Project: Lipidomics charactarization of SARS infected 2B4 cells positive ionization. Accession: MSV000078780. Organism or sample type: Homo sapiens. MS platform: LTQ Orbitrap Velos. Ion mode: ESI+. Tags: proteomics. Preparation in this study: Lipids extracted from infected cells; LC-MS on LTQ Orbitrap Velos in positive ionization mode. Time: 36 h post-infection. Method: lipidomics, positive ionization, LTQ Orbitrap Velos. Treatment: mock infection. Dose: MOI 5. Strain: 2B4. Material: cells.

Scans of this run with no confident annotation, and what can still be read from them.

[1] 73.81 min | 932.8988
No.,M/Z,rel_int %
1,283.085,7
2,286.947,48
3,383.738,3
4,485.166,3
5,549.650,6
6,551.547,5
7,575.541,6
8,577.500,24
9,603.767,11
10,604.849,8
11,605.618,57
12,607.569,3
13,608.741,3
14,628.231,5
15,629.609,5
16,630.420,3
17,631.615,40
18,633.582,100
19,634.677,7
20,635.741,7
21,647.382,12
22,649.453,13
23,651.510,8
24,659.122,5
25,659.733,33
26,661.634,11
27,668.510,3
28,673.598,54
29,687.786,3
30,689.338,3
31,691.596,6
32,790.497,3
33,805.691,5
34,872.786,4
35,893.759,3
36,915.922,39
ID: Best ion formula, uncertain: C60H118NO5+. This scan alone may not settle the call.

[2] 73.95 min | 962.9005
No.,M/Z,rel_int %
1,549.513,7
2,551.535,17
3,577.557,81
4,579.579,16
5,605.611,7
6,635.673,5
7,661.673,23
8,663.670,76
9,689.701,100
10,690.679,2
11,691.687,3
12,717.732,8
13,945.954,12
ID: Best ion formula, uncertain: C61H120NO6+. This scan alone may not settle the call.

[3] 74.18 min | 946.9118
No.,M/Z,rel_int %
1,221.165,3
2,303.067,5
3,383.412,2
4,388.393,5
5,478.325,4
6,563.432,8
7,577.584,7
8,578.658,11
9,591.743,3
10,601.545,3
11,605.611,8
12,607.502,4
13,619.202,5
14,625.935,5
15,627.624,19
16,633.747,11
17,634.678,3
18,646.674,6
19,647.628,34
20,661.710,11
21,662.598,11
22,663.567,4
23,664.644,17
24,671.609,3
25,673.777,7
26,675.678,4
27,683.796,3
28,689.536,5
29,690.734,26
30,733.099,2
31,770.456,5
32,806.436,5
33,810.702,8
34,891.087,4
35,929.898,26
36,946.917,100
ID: Best ion formula, uncertain: C61H120NO5+.
